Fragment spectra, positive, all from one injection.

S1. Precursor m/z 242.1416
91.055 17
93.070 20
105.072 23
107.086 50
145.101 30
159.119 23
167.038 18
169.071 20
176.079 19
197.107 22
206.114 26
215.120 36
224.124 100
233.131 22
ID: Best ion formula, uncertain: C12H20NO4+. A better scan would help confirm this. Estimated probability 0.69. Retention time: 331 s.
Peak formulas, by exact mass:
m/z 91.055 C7H7+
m/z 93.070 C7H9+
m/z 107.086 C8H11+
m/z 145.101 C11H13+
m/z 206.114 C12H16NO2+
m/z 224.124 C12H18NO3+

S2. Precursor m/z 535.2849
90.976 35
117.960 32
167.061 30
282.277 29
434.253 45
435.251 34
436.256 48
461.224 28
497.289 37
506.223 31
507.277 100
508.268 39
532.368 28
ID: Likely siloxane background ion. A better scan would help confirm this. Estimated probability 0.93. Retention time: 539 s.

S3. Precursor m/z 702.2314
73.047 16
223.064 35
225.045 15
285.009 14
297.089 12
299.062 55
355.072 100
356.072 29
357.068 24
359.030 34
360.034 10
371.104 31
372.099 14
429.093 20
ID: Likely siloxane background ion. Estimated probability 0.95. Retention time: 604 s.

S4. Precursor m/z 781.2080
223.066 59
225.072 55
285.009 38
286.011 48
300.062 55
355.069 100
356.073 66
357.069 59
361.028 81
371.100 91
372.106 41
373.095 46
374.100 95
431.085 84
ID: Likely siloxane background ion. A better scan would help confirm this. Estimated probability 0.93. Retention time: 640 s.

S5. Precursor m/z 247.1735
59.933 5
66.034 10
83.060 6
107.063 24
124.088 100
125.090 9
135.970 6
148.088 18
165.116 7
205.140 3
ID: Best ion formula, uncertain: C16H23O2+. Estimated probability 0.54. Retention time: 641 s.

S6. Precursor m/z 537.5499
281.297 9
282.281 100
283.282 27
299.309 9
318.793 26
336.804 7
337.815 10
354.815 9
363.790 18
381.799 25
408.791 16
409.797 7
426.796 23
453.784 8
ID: Likely inorganic or metal-containing ion. A better scan would help confirm this. Estimated probability 0.64. Retention time: 650 s.

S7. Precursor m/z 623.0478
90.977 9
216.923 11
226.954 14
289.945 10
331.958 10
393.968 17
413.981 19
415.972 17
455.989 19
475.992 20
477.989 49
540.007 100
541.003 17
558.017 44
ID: Likely inorganic or metal-containing ion. A better scan would help confirm this. Estimated probability 0.77. Retention time: 695 s.

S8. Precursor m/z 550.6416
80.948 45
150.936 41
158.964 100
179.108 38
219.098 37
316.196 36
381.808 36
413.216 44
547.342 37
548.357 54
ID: Likely inorganic or metal-containing ion. A better scan would help confirm this. Estimated probability 0.72. Retention time: 698 s.

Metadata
Source: Homo sapiens
Mass spectrometer: maXis
Preparation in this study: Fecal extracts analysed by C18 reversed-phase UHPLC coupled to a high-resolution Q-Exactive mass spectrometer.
Clinical group: Crohn's disease
Material: feces
Dataset: IBD Severity Part 2 Human Samples
Tags: Human, IBD, Fecal, Serum
